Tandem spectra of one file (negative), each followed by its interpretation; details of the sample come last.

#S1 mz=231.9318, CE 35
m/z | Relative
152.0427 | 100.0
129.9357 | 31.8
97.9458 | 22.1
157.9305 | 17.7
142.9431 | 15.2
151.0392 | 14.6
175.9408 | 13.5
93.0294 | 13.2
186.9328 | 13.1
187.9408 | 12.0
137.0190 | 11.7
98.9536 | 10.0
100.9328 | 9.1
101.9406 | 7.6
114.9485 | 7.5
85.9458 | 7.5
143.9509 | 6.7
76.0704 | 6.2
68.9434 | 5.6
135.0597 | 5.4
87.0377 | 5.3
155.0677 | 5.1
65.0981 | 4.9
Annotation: Likely inorganic or metal-containing ion. Estimated probability 0.80. Retention 9.0 min.

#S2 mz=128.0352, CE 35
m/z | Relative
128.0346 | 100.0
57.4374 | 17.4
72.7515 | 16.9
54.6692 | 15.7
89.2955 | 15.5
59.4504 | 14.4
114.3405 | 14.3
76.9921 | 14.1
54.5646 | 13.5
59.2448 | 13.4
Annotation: Best ion formula, uncertain: C5H6NO3-. A better scan would help confirm this. Much of the strong signal is not assigned to this ion. Retention 8.9 min.

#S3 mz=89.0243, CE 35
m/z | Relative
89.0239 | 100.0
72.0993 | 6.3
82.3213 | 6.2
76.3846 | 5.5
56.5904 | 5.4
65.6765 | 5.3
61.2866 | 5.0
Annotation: Best ion formula, uncertain: C3H5O3-. A better scan would help confirm this. Retention 8.9 min.

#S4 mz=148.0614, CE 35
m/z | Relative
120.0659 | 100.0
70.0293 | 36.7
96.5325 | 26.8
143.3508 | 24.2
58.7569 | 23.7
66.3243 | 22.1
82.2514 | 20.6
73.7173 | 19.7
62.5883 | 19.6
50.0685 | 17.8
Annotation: Best ion formula, uncertain: C5H10NO4-. A better scan would help confirm this. Much of the strong signal is not assigned to this ion. Retention 9.0 min.

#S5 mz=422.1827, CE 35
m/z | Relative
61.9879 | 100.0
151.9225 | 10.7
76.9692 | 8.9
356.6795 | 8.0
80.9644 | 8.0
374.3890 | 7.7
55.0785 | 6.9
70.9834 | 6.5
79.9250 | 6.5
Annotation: Best ion formula, uncertain: C21H28NO8-. A better scan would help confirm this. Estimated probability 0.79. Retention 8.9 min.

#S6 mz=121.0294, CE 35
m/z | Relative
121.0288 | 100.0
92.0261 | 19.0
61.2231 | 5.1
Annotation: Ion C7H5O2-, likely [M-H]- of C7H6O2; structure open. Likely class: Organooxygen compounds. A better scan would help confirm this. Estimated probability 0.91. Retention 9.0 min.
Assigned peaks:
  121.0288 precursor
  92.0261 C6H4O-•
Ranked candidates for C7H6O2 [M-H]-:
  4-hydroxybenzaldehyde, O=Cc1ccc(O)cc1 43%
  2-Hydroxybenzaldehyde, O=Cc1ccccc1O 10%
  O=C1C=CC=CC1=CO 5%
  none of these 42%

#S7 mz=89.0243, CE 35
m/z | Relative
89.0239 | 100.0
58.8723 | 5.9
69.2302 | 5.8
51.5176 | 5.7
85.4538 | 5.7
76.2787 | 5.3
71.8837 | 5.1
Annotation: Best ion formula, uncertain: C3H5O3-. A better scan would help confirm this. Retention 9.0 min.

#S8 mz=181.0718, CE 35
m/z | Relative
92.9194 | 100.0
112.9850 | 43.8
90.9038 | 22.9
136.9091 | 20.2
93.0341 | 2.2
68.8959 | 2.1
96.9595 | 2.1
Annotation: Best ion formula, uncertain: C6H13O6-. A better scan would help confirm this. Much of the strong signal is not assigned to this ion. The spectrum may be mixed. Retention 9.0 min.

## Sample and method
Species: Homo sapiens
MS platform: Thermo Fusion Tribrid Orbitrap
Study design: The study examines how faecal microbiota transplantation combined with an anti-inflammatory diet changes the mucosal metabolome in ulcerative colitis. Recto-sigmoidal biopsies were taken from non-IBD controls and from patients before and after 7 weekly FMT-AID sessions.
Treatment: before FMT-AID
Clinical group: ulcerative colitis
Material: colon biopsy
Run details: sample source: Biopsy; factor: Pre-FMT
Project: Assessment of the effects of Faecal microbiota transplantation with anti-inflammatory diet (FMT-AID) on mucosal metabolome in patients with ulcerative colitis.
